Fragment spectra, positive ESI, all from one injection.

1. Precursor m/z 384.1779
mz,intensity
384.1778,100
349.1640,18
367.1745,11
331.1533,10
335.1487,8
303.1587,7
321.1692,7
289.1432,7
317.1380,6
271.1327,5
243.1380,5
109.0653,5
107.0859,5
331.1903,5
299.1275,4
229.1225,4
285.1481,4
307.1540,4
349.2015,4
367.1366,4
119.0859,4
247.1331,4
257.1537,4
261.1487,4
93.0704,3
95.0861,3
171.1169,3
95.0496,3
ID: Ion formula C20H27NNaO5+; adduct and structure open. Another ion of the same compound would help confirm this. It comes off at 6.6 min.
Fragment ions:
  384.1778 = C20H27NNaO5+ precursor
  331.1903 = C20H27O4+ (loss of NNaO)
  321.1692 = C18H25O5+ (loss of C2H2NNa)
  317.1380 = C18H21O5+ (loss of C2H6NNa)
  307.1540 = C17H23O5+ (loss of C3H4NNa)
  303.1587 = C18H23O4+ (loss of C2H4NNaO)
  299.1275 = C18H19O4+ (loss of C2H8NNaO)
  289.1432 = C17H21O4+ (loss of C3H6NNaO)
  285.1481 = C18H21O3+ (loss of C2H6NNaO2)
  271.1327 = C17H19O3+
  261.1487 = C16H21O3+
  257.1537 = C17H21O2+
  247.1331 = C15H19O3+
  243.1380 = C16H19O2+
  229.1225 = C15H17O2+
  171.1169 = C13H15+
  119.0859 = C9H11+
  109.0653 = C7H9O+
  107.0859 = C8H11+
  95.0861 = C7H11+
  95.0496 = C6H7O+
  93.0704 = C7H9+

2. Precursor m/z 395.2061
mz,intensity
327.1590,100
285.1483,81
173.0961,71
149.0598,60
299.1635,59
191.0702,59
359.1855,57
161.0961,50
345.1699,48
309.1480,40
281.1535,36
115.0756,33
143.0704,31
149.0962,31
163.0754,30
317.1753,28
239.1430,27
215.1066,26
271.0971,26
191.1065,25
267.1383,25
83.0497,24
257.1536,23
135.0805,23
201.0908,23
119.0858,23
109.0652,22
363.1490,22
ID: Precursor loses 2 H2O to 359.1855. Tentative formulas, best first: C21H31O7+ 0.73. The first would be C21H30O7 as [M+H]+. Assuming C21H31O7+: fragments: 359.1855 C21H27O5+, 345.1699 C20H25O5+, 327.1590 C20H23O4+, 317.1753 C19H25O4+, 309.1480 C20H21O3+, 299.1635 C19H23O3+, 285.1483 C18H21O3+, 281.1535 C19H21O2+, 267.1383 C18H19O2+, 257.1536 C17H21O2+, 215.1066 C14H15O2+, 201.0908 C13H13O2+, 191.1065 C12H15O2+, 191.0702 C11H11O3+, 173.0961 C12H13O+, 163.0754 C10H11O2+, 161.0961 C11H13O+, 149.0962 C10H13O+, 149.0598 C9H9O2+, 143.0704 C7H11O3+, 119.0858 C9H11+, 115.0756 C6H11O2+, 109.0652 C7H9O+, 83.0497 C5H7O+. It comes off at 6.7 min.

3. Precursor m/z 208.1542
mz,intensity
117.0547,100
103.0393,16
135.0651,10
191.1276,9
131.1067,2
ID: Likely formula C9H18O4 ([M+NH4]+, ion C9H22NO4+). Some main peaks are unassigned, so the spectrum may be mixed. It comes off at 6.8 min.

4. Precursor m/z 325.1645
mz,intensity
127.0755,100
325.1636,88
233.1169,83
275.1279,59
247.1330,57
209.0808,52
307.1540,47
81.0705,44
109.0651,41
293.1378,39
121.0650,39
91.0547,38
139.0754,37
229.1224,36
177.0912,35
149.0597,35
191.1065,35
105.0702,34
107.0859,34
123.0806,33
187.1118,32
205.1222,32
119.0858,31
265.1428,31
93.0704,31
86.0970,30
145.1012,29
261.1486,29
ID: Precursor loses H2O to 307.1540, CH4O to 293.1378, C2H4O2 to 265.1428, CH2O2 + H2O to 261.1486. Small ions: 139.0754 C8H11O2+, 127.0755 C7H11O2+, 123.0806 C8H11O+, 121.0650 C8H9O+, 119.0858 C9H11+, 109.0651 C7H9O+, 107.0859 C8H11+, 105.0702 C8H9+, 93.0704 C7H9+, 91.0547 C7H7+. Commonly read as 91.0547 (benzyl or tropylium), though other structures fit. It comes off at 6.8 min.

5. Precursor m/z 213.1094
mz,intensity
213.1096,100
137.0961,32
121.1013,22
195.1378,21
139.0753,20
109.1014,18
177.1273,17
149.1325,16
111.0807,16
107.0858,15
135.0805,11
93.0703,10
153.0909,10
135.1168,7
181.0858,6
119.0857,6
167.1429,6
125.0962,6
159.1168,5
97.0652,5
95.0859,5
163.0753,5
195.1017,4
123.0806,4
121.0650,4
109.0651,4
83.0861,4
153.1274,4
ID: Tentative composition C9H18NaO4+. It comes off at 6.8 min.
Fragment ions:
  213.1096 = C9H18NaO4+ precursor
  153.0909 = C9H13O2+ (loss of H5NaO2)
  139.0753 = C8H11O2+ (loss of CH7NaO2)
  137.0961 = C9H13O+ (loss of H5NaO3)
  125.0962 = C8H13O+ (loss of CH5NaO3)
  123.0806 = C8H11O+ (loss of CH7NaO3)
  121.0650 = C8H9O+ (loss of CH9NaO3)
  119.0857 = C9H11+ (loss of H7NaO4)
  111.0807 = C7H11O+
  109.1014 = C8H13+
  109.0651 = C7H9O+
  107.0858 = C8H11+
  97.0652 = C6H9O+
  95.0859 = C7H11+
  93.0703 = C7H9+
  83.0861 = C6H11+

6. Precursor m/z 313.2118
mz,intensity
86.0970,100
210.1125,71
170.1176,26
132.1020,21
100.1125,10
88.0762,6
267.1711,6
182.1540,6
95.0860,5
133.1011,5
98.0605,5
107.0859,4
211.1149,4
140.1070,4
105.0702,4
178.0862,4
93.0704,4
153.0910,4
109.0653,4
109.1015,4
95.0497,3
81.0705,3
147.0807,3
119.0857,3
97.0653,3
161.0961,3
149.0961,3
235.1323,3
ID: Tentative composition C16H29N2O4+. It comes off at 6.8 min.
Fragment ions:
  267.1711 = C14H23N2O3+ (loss of C2H6O)
  210.1125 = C11H16NO3+
  182.1540 = C11H20NO+
  170.1176 = C9H16NO2+
  140.1070 = C8H14NO+
  132.1020 = C6H14NO2+
  107.0859 = C8H11+
  105.0702 = C8H9+
  100.1125 = C6H14N+
  98.0605 = C5H8NO+
  95.0860 = C7H11+
  88.0762 = C4H10NO+
  86.0970 = C5H12N+

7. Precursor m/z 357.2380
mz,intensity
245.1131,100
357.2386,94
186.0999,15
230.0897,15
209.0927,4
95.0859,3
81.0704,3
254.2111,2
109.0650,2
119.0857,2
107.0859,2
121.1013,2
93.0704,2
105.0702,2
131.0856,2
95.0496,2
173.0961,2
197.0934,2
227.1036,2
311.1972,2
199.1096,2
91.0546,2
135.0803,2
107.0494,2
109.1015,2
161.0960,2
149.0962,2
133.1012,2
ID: Tentative composition C18H33N2O5+. Another ion of the same compound would help confirm this. It comes off at 6.9 min.
Fragment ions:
  357.2386 = C18H33N2O5+ precursor
  245.1131 = C10H17N2O5+
  230.0897 = C9H14N2O5+•

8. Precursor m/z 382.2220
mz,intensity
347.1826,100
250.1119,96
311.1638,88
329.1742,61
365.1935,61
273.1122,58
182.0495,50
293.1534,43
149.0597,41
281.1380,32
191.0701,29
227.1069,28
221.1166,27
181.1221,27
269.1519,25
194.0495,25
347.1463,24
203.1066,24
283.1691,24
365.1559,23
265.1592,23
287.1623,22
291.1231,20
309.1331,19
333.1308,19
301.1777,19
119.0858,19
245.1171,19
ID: Likely formula C20H28O6 ([M+NH4]+, ion C20H32NO6+). This scan alone may not settle the call. It comes off at 7.2 min.
Fragment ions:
  329.1742 = C20H25O4+ (loss of 2 H2O + NH3)
  311.1638 = C20H23O3+ (loss of H9NO3)
  309.1331 = C16H21O6+ (loss of C4H11N)
  293.1534 = C20H21O2+ (loss of H11NO4)
  283.1691 = C19H23O2+ (loss of CH9NO4)
  281.1380 = C15H21O5+
  265.1592 = C19H21O+
  221.1166 = C13H17O3+
  203.1066 = C13H15O2+
  191.0701 = C11H11O3+
  181.1221 = C11H17O2+
  149.0597 = C9H9O2+
  119.0858 = C9H11+

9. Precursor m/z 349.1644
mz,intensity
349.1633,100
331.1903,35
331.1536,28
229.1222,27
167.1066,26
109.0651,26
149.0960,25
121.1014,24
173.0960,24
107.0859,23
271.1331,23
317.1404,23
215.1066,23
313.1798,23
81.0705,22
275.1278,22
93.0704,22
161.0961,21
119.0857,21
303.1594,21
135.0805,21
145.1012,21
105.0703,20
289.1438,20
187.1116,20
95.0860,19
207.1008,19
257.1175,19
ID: Ion formula C19H25O6+; adduct and structure open. It comes off at 7.3 min.
Fragment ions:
  349.1633 = C19H25O6+ precursor
  331.1536 = C19H23O5+ (loss of H2O)
  303.1594 = C18H23O4+ (loss of CH2O2)
  289.1438 = C17H21O4+ (loss of C2H4O2)
  275.1278 = C16H19O4+ (loss of C3H6O2)
  271.1331 = C17H19O3+ (loss of C2H6O3)
  257.1175 = C16H17O3+ (loss of C3H8O3)
  229.1222 = C15H17O2+
  215.1066 = C14H15O2+
  207.1008 = C12H15O3+
  187.1116 = C13H15O+
  173.0960 = C12H13O+
  167.1066 = C10H15O2+
  161.0961 = C11H13O+
  149.0960 = C10H13O+
  119.0857 = C9H11+
  109.0651 = C7H9O+
  107.0859 = C8H11+
  105.0703 = C8H9+
  95.0860 = C7H11+
  93.0704 = C7H9+
  81.0705 = C6H9+

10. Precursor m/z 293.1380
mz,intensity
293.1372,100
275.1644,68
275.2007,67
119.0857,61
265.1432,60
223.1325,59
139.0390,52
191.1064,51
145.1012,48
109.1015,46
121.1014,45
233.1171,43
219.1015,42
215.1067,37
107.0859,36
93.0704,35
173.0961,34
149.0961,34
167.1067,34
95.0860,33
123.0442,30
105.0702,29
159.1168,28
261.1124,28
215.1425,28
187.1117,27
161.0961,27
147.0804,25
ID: Ion formula C16H21O5+; adduct and structure open. It comes off at 7.3 min.
Fragment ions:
  293.1372 = C16H21O5+ precursor
  265.1432 = C15H21O4+ (loss of CO)
  261.1124 = C15H17O4+ (loss of CH4O)
  233.1171 = C14H17O3+ (loss of C2H4O2)
  223.1325 = C13H19O3+ (loss of C3H2O2)
  219.1015 = C13H15O3+ (loss of C3H6O2)
  215.1425 = C15H19O+ (loss of CH2O4)
  215.1067 = C14H15O2+ (loss of C2H6O3)
  191.1064 = C12H15O2+
  187.1117 = C13H15O+
  173.0961 = C12H13O+
  167.1067 = C10H15O2+
  161.0961 = C11H13O+
  159.1168 = C12H15+
  149.0961 = C10H13O+
  147.0804 = C10H11O+
  139.0390 = C7H7O3+
  123.0442 = C7H7O2+
  119.0857 = C9H11+
  109.1015 = C8H13+
  107.0859 = C8H11+
  105.0702 = C8H9+
  95.0860 = C7H11+
  93.0704 = C7H9+

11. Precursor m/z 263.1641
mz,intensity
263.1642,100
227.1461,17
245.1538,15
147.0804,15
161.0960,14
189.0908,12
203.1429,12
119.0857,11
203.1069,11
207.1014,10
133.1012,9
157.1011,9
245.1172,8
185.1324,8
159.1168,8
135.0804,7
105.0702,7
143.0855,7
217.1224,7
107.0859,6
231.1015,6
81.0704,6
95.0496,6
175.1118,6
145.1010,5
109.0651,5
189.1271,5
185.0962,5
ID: Ion formula C16H23O3+; adduct and structure open. It comes off at 7.5 min.
Fragment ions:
  263.1642 = C16H23O3+ precursor
  245.1538 = C16H21O2+ (loss of H2O)
  217.1224 = C14H17O2+ (loss of C2H6O)
  207.1014 = C12H15O3+ (loss of C4H8)
  203.1429 = C14H19O+ (loss of C2H4O2)
  203.1069 = C13H15O2+ (loss of C3H8O)
  189.1271 = C13H17O+ (loss of C3H6O2)
  189.0908 = C12H13O2+ (loss of C4H10O)
  185.1324 = C14H17+ (loss of C2H6O3)
  185.0962 = C13H13O+ (loss of C3H10O2)
  175.1118 = C12H15O+ (loss of C4H8O2)
  161.0960 = C11H13O+
  159.1168 = C12H15+
  157.1011 = C12H13+
  147.0804 = C10H11O+
  143.0855 = C11H11+
  119.0857 = C9H11+
  109.0651 = C7H9O+
  107.0859 = C8H11+
  105.0702 = C8H9+
  95.0496 = C6H7O+
  81.0704 = C6H9+

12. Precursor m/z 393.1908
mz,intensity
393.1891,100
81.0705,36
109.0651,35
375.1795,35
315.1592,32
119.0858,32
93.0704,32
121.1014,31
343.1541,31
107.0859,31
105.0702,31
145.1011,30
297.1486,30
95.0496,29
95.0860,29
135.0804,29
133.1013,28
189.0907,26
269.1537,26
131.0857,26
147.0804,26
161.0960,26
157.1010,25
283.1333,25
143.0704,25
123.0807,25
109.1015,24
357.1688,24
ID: Likely formula C21H28O7 ([M+H]+, ion C21H29O7+). It comes off at 7.5 min.
Fragment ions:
  393.1891 = C21H29O7+ precursor
  375.1795 = C21H27O6+ (loss of H2O)
  343.1541 = C20H23O5+ (loss of CH6O2)
  315.1592 = C19H23O4+ (loss of C2H6O3)
  297.1486 = C19H21O3+ (loss of C2H8O4)
  283.1333 = C18H19O3+
  269.1537 = C18H21O2+
  189.0907 = C12H13O2+
  161.0960 = C11H13O+
  157.1010 = C12H13+
  147.0804 = C10H11O+
  143.0704 = C7H11O3+
  123.0807 = C8H11O+
  119.0858 = C9H11+
  109.1015 = C8H13+
  109.0651 = C7H9O+
  107.0859 = C8H11+
  105.0702 = C8H9+
  95.0860 = C7H11+
  95.0496 = C6H7O+
  93.0704 = C7H9+
  81.0705 = C6H9+

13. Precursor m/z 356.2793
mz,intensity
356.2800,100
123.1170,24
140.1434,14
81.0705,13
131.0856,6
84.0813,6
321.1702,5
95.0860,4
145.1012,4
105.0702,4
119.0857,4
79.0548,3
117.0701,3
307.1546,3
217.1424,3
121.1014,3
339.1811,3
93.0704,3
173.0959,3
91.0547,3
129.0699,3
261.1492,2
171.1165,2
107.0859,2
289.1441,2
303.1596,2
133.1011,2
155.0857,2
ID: Likely formula C20H37NO4 ([M+H]+, ion C20H38NO4+). It comes off at 7.7 min.
Fragment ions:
  356.2800 = C20H38NO4+ precursor
  173.0959 = C12H13O+
  171.1165 = C13H15+
  155.0857 = C12H11+
  140.1434 = C9H18N+
  129.0699 = C10H9+
  123.1170 = C9H15+
  119.0857 = C9H11+
  117.0701 = C9H9+
  107.0859 = C8H11+
  105.0702 = C8H9+
  95.0860 = C7H11+
  93.0704 = C7H9+
  91.0547 = C7H7+
  84.0813 = C5H10N+
  81.0705 = C6H9+
  79.0548 = C6H7+

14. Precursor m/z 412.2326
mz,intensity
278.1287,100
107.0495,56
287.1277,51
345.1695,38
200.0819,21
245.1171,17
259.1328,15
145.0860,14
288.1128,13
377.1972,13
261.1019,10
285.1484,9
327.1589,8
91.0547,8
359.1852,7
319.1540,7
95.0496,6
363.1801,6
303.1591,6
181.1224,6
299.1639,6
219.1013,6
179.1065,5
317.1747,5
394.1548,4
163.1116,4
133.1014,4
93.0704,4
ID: Likely formula C21H30O7 ([M+NH4]+, ion C21H34NO7+). It comes off at 7.8 min.

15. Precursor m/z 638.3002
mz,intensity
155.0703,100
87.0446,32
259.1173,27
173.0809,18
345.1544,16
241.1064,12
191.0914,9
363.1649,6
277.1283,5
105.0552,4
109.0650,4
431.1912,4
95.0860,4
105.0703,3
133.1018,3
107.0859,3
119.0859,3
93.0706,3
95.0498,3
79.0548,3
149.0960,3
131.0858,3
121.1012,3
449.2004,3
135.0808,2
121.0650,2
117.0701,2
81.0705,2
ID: Likely CC(O)CC(=O)OC(C)CC(=O)OC(C)CC(=O)OC(C)CC(=O)OC(C)CC(=O)OC(C)CC(=O)OC(C)CC(=O)O (C28H44O15, [M+NH4]+). Likely class: Carboxylic acids and derivatives. It comes off at 8.8 min.
Chance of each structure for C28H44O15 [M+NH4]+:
  CC(O)CC(=O)OC(C)CC(=O)OC(C)CC(=O)OC(C)CC(=O)OC(C)CC(=O)OC(C)CC(=O)OC(C)CC(=O)O: 0.73
  not listed: 0.27
Fragment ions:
  363.1649 = C16H27O9+
  345.1544 = C16H25O8+
  277.1283 = C12H21O7+
  259.1173 = C12H19O6+
  241.1064 = C12H17O5+
  191.0914 = C8H15O5+
  173.0809 = C8H13O4+
  155.0703 = C8H11O3+
  105.0552 = C4H9O3+
  87.0446 = C4H7O2+

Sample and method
Source given for the study: environmental samples
Instrument: Q Exactive
Study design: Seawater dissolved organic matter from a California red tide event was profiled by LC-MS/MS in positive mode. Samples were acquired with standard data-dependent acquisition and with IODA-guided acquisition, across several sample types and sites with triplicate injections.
Sample: material: seawater dissolved organic matter; method: DDA acquisition, positive mode
Project: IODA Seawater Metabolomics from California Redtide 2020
Keywords: DOM, Redtide, California, IODA, DDA, LC-MS/MS
Repository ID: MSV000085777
